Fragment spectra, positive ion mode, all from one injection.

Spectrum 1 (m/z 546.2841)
# +++ [above 30% of base peak]
86.096 [C5H12N+] 104.107 [C5H14NO+] 184.073 [C5H15NO4P+]
# ++ [10-30%]
60.081 [C3H10N+] 67.054 [C5H7+] 81.070 [C6H9+] 88.039 [C3H6NO2+] 91.054 [C7H7+] 98.984 [H4O4P+] 106.050 [C3H8NO3+] 125.000 [C2H6O4P+] 361.274 [C23H37O3+ (loss of C3H8NO6P)]
# + [below 10%]
79.054 [C6H7+] 93.070 [C7H9+]
-> Tentatively the lipid LPS 20:4 (C26H44NO9P, [M+H]+). This scan alone may not settle the call. Confidence 0.51. Retention time: 3.0 min.

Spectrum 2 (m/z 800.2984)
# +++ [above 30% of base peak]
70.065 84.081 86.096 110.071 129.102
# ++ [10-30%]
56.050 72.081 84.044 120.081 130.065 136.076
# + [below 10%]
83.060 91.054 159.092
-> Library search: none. No confident formula. Low-mass fragments fit 159.092 C10H11N2+, 136.076 C8H10NO+, 130.065 C9H8N+, 129.102 C6H13N2O+, 120.081 C8H10N+, 110.071 C5H8N3+, 91.054 C7H7+, 86.096 C5H12N+, 84.081 C5H10N+, 84.044 C4H6NO+, 83.060 C4H7N2+, 72.081 C4H10N+, 70.065 C4H8N+, 56.050 C3H6N+. Often a marker: 136.076 (tyrosine immonium), 120.081 (phenylalanine immonium), 110.071 (histidine immonium); isomers are possible. Retention time: 2.5 min.

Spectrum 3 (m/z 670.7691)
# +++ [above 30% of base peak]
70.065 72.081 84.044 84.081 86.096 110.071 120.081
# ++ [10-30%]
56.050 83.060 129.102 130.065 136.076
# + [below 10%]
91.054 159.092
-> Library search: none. No confident formula. Low-mass fragments fit 159.092 C10H11N2+, 136.076 C8H10NO+, 130.065 C9H8N+, 129.102 C6H13N2O+, 120.081 C8H10N+, 110.071 C5H8N3+, 91.054 C7H7+, 86.096 C5H12N+, 84.081 C5H10N+, 84.044 C4H6NO+, 83.060 C4H7N2+, 72.081 C4H10N+, 70.065 C4H8N+, 56.050 C3H6N+. Often a marker: 136.076 (tyrosine immonium), 120.081 (phenylalanine immonium), 110.071 (histidine immonium); isomers are possible. Retention time: 2.5 min.

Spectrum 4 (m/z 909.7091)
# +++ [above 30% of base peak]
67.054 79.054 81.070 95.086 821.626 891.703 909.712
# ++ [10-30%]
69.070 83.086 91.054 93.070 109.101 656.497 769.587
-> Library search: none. No confident formula. Low-mass fragments fit 109.101 C8H13+, 95.086 C7H11+, 93.070 C7H9+, 91.054 C7H7+, 83.086 C6H11+, 81.070 C6H9+, 79.054 C6H7+, 69.070 C5H9+, 67.054 C5H7+. Often a marker: 91.054 (benzyl or tropylium); isomers are possible. Retention time: 4.4 min.

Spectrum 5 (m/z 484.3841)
# +++ [above 30% of base peak]
57.070 [C4H9+] 89.060 [C4H9O2+] 133.086 [C6H13O3+]
# ++ [10-30%]
71.086 [C5H11+] 85.101 [C6H13+] 104.107 177.112 [C8H17O4+] 327.201 [C14H31O8+ (loss of C10H23N)] 467.358 [C24H51O8+ (loss of NH3)]
# + [below 10%]
73.065 [C4H9O+] 117.091 [C6H13O2+] 229.216 [C14H29O2+] 273.243 312.262
-> Tentatively CCCCCCCCCCOCCOCCOCCOCCOCCOCCOCCO or a related isomer (C24H50O8, [M+NH4]+). Confidence 0.67. Retention time: 3.0 min.
Structure candidates for C24H50O8 [M+NH4]+, most likely first: CCCCCCCCCCOCCOCCOCCOCCOCCOCCOCCO (67%) | something else (33%)

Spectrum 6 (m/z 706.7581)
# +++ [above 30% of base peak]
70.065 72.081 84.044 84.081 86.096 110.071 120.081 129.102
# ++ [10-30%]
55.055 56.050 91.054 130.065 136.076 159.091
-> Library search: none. No confident formula. Low-mass fragments fit 159.091 C10H11N2+, 136.076 C8H10NO+, 130.065 C9H8N+, 129.102 C6H13N2O+, 120.081 C8H10N+, 110.071 C5H8N3+, 91.054 C7H7+, 86.096 C5H12N+, 84.081 C5H10N+, 84.044 C4H6NO+, 72.081 C4H10N+, 70.065 C4H8N+, 56.050 C3H6N+, 55.055 C4H7+. Often a marker: 136.076 (tyrosine immonium), 120.081 (phenylalanine immonium), 110.071 (histidine immonium); isomers are possible. Retention time: 2.5 min.

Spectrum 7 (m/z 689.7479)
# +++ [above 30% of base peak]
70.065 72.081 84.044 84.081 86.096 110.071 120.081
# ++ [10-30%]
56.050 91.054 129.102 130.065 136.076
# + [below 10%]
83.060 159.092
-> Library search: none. No confident formula. Low-mass fragments fit 159.092 C10H11N2+, 136.076 C8H10NO+, 130.065 C9H8N+, 129.102 C6H13N2O+, 120.081 C8H10N+, 110.071 C5H8N3+, 91.054 C7H7+, 86.096 C5H12N+, 84.081 C5H10N+, 84.044 C4H6NO+, 83.060 C4H7N2+, 72.081 C4H10N+, 70.065 C4H8N+, 56.050 C3H6N+. Often a marker: 136.076 (tyrosine immonium), 120.081 (phenylalanine immonium), 110.071 (histidine immonium); isomers are possible. Retention time: 2.5 min.

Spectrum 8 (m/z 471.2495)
# +++ [above 30% of base peak]
471.248 [C22H41NaO7P+ precursor]
# ++ [10-30%]
81.070 [C6H9+] 134.982 [CH5NaO4P+]
# + [below 10%]
55.055 [C4H7+] 57.034 [C3H5O+] 67.054 [C5H7+] 69.070 [C5H9+] 79.054 [C6H7+] 93.070 [C7H9+] 95.086 [C7H11+] 109.101 [C8H13+] 209.019 [C4H11NaO6P+] 337.274 [C21H37O3+ (loss of CH4NaO4P)] 359.256 [C21H36NaO3+ (loss of CH5O4P)]
-> Tentatively CCCCCC=CCC=CCCCCCCCC(=O)OCC(O)COP(=O)(O)OC or a related isomer (C22H41O7P, [M+Na]+). Class: Glycerophospholipids. Confidence 0.57. Retention time: 3.2 min.
Structure candidates for C22H41O7P [M+Na]+, most likely first: CCCCCC=CCC=CCCCCCCCC(=O)OCC(O)COP(=O)(O)OC (57%) | CCCCCC=CCC=CCCCCCCCC(=O)OC(CO)COP(=O)(O)OC (in silico) (4%) | something else (39%)

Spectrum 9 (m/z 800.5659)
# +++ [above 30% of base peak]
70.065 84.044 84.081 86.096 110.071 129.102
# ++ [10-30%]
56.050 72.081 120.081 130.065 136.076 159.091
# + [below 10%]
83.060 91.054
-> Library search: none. No confident formula. Low-mass fragments fit 159.091 C10H11N2+, 136.076 C8H10NO+, 130.065 C9H8N+, 129.102 C6H13N2O+, 120.081 C8H10N+, 110.071 C5H8N3+, 91.054 C7H7+, 86.096 C5H12N+, 84.081 C5H10N+, 84.044 C4H6NO+, 83.060 C4H7N2+, 72.081 C4H10N+, 70.065 C4H8N+, 56.050 C3H6N+. Often a marker: 136.076 (tyrosine immonium), 120.081 (phenylalanine immonium), 110.071 (histidine immonium); isomers are possible. Retention time: 2.5 min.

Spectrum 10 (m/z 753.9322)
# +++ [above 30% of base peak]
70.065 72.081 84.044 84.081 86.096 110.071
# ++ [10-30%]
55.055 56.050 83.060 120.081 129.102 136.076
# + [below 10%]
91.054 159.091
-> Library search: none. No confident formula. Low-mass fragments fit 159.091 C10H11N2+, 136.076 C8H10NO+, 129.102 C6H13N2O+, 120.081 C8H10N+, 110.071 C5H8N3+, 91.054 C7H7+, 86.096 C5H12N+, 84.081 C5H10N+, 84.044 C4H6NO+, 83.060 C4H7N2+, 72.081 C4H10N+, 70.065 C4H8N+, 56.050 C3H6N+, 55.055 C4H7+. Often a marker: 120.081 (phenylalanine immonium), 110.071 (histidine immonium), 86.096 (leucine or isoleucine immonium); isomers are possible. Retention time: 2.4 min.

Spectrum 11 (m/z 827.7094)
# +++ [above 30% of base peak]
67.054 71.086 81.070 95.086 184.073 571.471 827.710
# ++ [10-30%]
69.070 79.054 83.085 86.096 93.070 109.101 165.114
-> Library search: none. No confident formula. Low-mass fragments fit 165.114 C8H13N4+, 109.101 C8H13+, 95.086 C7H11+, 93.070 C7H9+, 86.096 C5H12N+, 83.085 C6H11+, 81.070 C6H9+, 79.054 C6H7+, 71.086 C5H11+, 69.070 C5H9+, 67.054 C5H7+. Retention time: 4.6 min.

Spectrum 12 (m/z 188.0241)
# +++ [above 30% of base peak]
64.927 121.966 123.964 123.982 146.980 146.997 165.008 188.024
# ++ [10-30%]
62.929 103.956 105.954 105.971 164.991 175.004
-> Reads as iron adduct ion (FeC5H12N2O2+). Confidence 0.81. Retention time: 3.8 min.

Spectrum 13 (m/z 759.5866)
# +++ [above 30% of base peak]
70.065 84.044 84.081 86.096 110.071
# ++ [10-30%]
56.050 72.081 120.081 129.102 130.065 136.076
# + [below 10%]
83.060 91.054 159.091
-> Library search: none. No confident formula. Low-mass fragments fit 159.091 C10H11N2+, 136.076 C8H10NO+, 130.065 C9H8N+, 129.102 C6H13N2O+, 120.081 C8H10N+, 110.071 C5H8N3+, 91.054 C7H7+, 86.096 C5H12N+, 84.081 C5H10N+, 84.044 C4H6NO+, 83.060 C4H7N2+, 72.081 C4H10N+, 70.065 C4H8N+, 56.050 C3H6N+. Often a marker: 136.076 (tyrosine immonium), 120.081 (phenylalanine immonium), 110.071 (histidine immonium); isomers are possible. Retention time: 2.5 min.

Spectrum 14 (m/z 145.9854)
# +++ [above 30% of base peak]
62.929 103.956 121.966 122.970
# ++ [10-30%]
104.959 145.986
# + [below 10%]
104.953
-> Reads as inorganic or metal-containing ion. Confidence 0.80. Retention time: 4.2 min.

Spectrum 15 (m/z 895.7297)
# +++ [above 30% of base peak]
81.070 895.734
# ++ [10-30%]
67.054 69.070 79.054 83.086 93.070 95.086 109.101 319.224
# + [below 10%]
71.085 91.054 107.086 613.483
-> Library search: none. No confident formula. Low-mass fragments fit 109.101 C8H13+, 107.086 C8H11+, 95.086 C7H11+, 93.070 C7H9+, 91.054 C7H7+, 83.086 C6H11+, 81.070 C6H9+, 79.054 C6H7+, 71.085 C5H11+, 69.070 C5H9+, 67.054 C5H7+. Often a marker: 91.054 (benzyl or tropylium); isomers are possible. Retention time: 4.6 min.

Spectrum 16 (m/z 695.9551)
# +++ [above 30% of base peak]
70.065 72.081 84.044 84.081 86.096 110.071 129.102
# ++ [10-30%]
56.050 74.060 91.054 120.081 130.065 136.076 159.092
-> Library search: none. No confident formula. Low-mass fragments fit 159.092 C10H11N2+, 136.076 C8H10NO+, 130.065 C9H8N+, 129.102 C6H13N2O+, 120.081 C8H10N+, 110.071 C5H8N3+, 91.054 C7H7+, 86.096 C5H12N+, 84.081 C5H10N+, 84.044 C4H6NO+, 74.060 C3H8NO+, 72.081 C4H10N+, 70.065 C4H8N+, 56.050 C3H6N+. Often a marker: 136.076 (tyrosine immonium), 120.081 (phenylalanine immonium), 110.071 (histidine immonium); isomers are possible. Retention time: 2.5 min.

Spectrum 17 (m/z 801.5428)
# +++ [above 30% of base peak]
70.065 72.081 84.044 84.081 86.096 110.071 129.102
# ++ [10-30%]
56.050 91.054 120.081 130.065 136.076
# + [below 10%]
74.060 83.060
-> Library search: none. No confident formula. Low-mass fragments fit 136.076 C8H10NO+, 130.065 C9H8N+, 129.102 C6H13N2O+, 120.081 C8H10N+, 110.071 C5H8N3+, 91.054 C7H7+, 86.096 C5H12N+, 84.081 C5H10N+, 84.044 C4H6NO+, 83.060 C4H7N2+, 74.060 C3H8NO+, 72.081 C4H10N+, 70.065 C4H8N+, 56.050 C3H6N+. Often a marker: 136.076 (tyrosine immonium), 120.081 (phenylalanine immonium), 110.071 (histidine immonium); isomers are possible. Retention time: 2.5 min.

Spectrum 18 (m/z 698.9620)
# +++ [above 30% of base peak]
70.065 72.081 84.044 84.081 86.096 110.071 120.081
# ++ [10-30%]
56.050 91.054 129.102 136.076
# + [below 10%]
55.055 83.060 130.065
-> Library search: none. No confident formula. Low-mass fragments fit 136.076 C8H10NO+, 130.065 C9H8N+, 129.102 C6H13N2O+, 120.081 C8H10N+, 110.071 C5H8N3+, 91.054 C7H7+, 86.096 C5H12N+, 84.081 C5H10N+, 84.044 C4H6NO+, 83.060 C4H7N2+, 72.081 C4H10N+, 70.065 C4H8N+, 56.050 C3H6N+, 55.055 C4H7+. Often a marker: 136.076 (tyrosine immonium), 120.081 (phenylalanine immonium), 110.071 (histidine immonium); isomers are possible. Retention time: 2.5 min.

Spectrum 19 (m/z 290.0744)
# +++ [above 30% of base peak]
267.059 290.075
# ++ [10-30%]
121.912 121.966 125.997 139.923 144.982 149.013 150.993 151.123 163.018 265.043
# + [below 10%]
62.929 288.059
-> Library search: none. No confident formula. Retention time: 3.7 min.

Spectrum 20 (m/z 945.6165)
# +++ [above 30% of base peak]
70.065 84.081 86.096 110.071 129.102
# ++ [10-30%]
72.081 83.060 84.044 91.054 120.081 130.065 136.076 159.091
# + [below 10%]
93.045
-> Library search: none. No confident formula. Low-mass fragments fit 159.091 C10H11N2+, 136.076 C8H10NO+, 130.065 C9H8N+, 129.102 C6H13N2O+, 120.081 C8H10N+, 110.071 C5H8N3+, 93.045 C5H5N2+, 91.054 C7H7+, 86.096 C5H12N+, 84.081 C5H10N+, 84.044 C4H6NO+, 83.060 C4H7N2+, 72.081 C4H10N+, 70.065 C4H8N+. Often a marker: 136.076 (tyrosine immonium), 120.081 (phenylalanine immonium), 110.071 (histidine immonium); isomers are possible. Retention time: 2.5 min.

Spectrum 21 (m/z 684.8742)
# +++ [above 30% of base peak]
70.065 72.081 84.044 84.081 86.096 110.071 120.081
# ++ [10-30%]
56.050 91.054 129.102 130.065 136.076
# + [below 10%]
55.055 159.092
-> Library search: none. No confident formula. Low-mass fragments fit 159.092 C10H11N2+, 136.076 C8H10NO+, 130.065 C9H8N+, 129.102 C6H13N2O+, 120.081 C8H10N+, 110.071 C5H8N3+, 91.054 C7H7+, 86.096 C5H12N+, 84.081 C5H10N+, 84.044 C4H6NO+, 72.081 C4H10N+, 70.065 C4H8N+, 56.050 C3H6N+, 55.055 C4H7+. Often a marker: 136.076 (tyrosine immonium), 120.081 (phenylalanine immonium), 110.071 (histidine immonium); isomers are possible. Retention time: 2.5 min.

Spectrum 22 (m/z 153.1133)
# +++ [above 30% of base peak]
89.002 110.071 [C5H8N3+ (loss of C2H5N)] 112.018 112.087 [C5H10N3+ (loss of C2H3N)] 117.959 153.113 [C7H13N4+ precursor]
# ++ [10-30%]
70.065 [C4H8N+ (loss of C3H5N3)] 83.049 85.076 [C4H9N2+ (loss of C3H4N2)] 95.060 [C5H7N2+ (loss of C2H6N2)] 98.007 111.079 111.092 [C6H11N2+ (loss of CH2N2)] 136.087 [C7H10N3+ (loss of NH3)]
-> The ion is C7H13N4+. Confidence 0.97. Retention time: 3.8 min.

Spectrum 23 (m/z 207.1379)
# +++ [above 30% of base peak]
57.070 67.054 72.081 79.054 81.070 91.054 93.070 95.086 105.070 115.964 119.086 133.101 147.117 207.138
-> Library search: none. No confident formula. Mass differences fit C2H4O2 to 147.117. Low-mass fragments fit 147.117 C11H15+, 133.101 C10H13+, 119.086 C9H11+, 105.070 C8H9+, 95.086 C7H11+, 93.070 C7H9+, 91.054 C7H7+, 81.070 C6H9+, 79.054 C6H7+, 72.081 C4H10N+, 67.054 C5H7+, 57.070 C4H9+. Often a marker: 91.054 (benzyl or tropylium); isomers are possible. Retention time: 2.7 min.

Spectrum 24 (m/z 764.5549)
# +++ [above 30% of base peak]
86.096 [C5H12N+] 146.982 [C2H5NaO4P+] 184.073
# ++ [10-30%]
55.055 [C4H7+] 67.054 [C5H7+] 69.034 [C4H5O+] 69.070 [C5H9+] 71.073 79.054 [C6H7+] 81.070 [C6H9+] 95.086 [C7H11+] 125.000 185.077 705.482 [C39H71NaO7P+ (loss of C3H9N)]
-> Tentatively the lipid PC O-34:3 (C42H80NO7P, [M+Na]+). Confidence 0.84. Retention time: 3.5 min.

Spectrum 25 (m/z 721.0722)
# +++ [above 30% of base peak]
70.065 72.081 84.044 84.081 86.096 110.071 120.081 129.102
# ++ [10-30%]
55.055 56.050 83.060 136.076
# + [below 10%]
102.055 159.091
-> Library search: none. No confident formula. Low-mass fragments fit 159.091 C10H11N2+, 136.076 C8H10NO+, 129.102 C6H13N2O+, 120.081 C8H10N+, 110.071 C5H8N3+, 102.055 C4H8NO2+, 86.096 C5H12N+, 84.081 C5H10N+, 84.044 C4H6NO+, 83.060 C4H7N2+, 72.081 C4H10N+, 70.065 C4H8N+, 56.050 C3H6N+, 55.055 C4H7+. Often a marker: 136.076 (tyrosine immonium), 120.081 (phenylalanine immonium), 110.071 (histidine immonium); isomers are possible. Retention time: 2.4 min.

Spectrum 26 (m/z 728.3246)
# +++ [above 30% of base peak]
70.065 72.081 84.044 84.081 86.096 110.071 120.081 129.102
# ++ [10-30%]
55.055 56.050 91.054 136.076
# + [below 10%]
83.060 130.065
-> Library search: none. Ranked ion formulas (unconfirmed): C34H46N7O11+ (score 0.09, explains 100%). Low-mass fragments fit 136.076 C8H10NO+, 130.065 C9H8N+, 129.102 C6H13N2O+, 120.081 C8H10N+, 110.071 C5H8N3+, 91.054 C7H7+, 86.096 C5H12N+, 84.081 C5H10N+, 84.044 C4H6NO+, 83.060 C4H7N2+, 72.081 C4H10N+, 70.065 C4H8N+, 56.050 C3H6N+, 55.055 C4H7+. Often a marker: 136.076 (tyrosine immonium), 120.081 (phenylalanine immonium), 110.071 (histidine immonium); isomers are possible. Retention time: 2.5 min.

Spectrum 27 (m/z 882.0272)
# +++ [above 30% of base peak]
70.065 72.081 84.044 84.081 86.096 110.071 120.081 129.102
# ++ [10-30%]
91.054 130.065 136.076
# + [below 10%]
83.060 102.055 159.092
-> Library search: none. No confident formula. Low-mass fragments fit 159.092 C10H11N2+, 136.076 C8H10NO+, 130.065 C9H8N+, 129.102 C6H13N2O+, 120.081 C8H10N+, 110.071 C5H8N3+, 102.055 C4H8NO2+, 91.054 C7H7+, 86.096 C5H12N+, 84.081 C5H10N+, 84.044 C4H6NO+, 83.060 C4H7N2+, 72.081 C4H10N+, 70.065 C4H8N+. Often a marker: 136.076 (tyrosine immonium), 120.081 (phenylalanine immonium), 110.071 (histidine immonium); isomers are possible. Retention time: 2.5 min.

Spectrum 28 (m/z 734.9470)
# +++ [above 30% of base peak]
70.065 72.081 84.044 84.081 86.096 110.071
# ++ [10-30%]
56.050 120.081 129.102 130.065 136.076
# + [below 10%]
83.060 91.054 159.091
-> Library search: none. No confident formula. Low-mass fragments fit 159.091 C10H11N2+, 136.076 C8H10NO+, 130.065 C9H8N+, 129.102 C6H13N2O+, 120.081 C8H10N+, 110.071 C5H8N3+, 91.054 C7H7+, 86.096 C5H12N+, 84.081 C5H10N+, 84.044 C4H6NO+, 83.060 C4H7N2+, 72.081 C4H10N+, 70.065 C4H8N+, 56.050 C3H6N+. Often a marker: 136.076 (tyrosine immonium), 120.081 (phenylalanine immonium), 110.071 (histidine immonium); isomers are possible. Retention time: 2.5 min.

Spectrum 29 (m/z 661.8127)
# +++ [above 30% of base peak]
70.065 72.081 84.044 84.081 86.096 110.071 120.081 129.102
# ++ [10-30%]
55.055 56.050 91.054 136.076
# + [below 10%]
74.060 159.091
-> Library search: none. No confident formula. Low-mass fragments fit 159.091 C10H11N2+, 136.076 C8H10NO+, 129.102 C6H13N2O+, 120.081 C8H10N+, 110.071 C5H8N3+, 91.054 C7H7+, 86.096 C5H12N+, 84.081 C5H10N+, 84.044 C4H6NO+, 74.060 C3H8NO+, 72.081 C4H10N+, 70.065 C4H8N+, 56.050 C3H6N+, 55.055 C4H7+. Often a marker: 136.076 (tyrosine immonium), 120.081 (phenylalanine immonium), 110.071 (histidine immonium); isomers are possible. Retention time: 2.5 min.

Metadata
Species: Mus musculus
MS platform: Q Exactive
Preparation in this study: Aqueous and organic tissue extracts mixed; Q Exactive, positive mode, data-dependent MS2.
Sample metadata: material: oesophagus tissue; extract: aqueous and organic extracts mixed; method: Q Exactive, positive mode, ddMS2
Project: Mice GIMap Oesophagus Positive
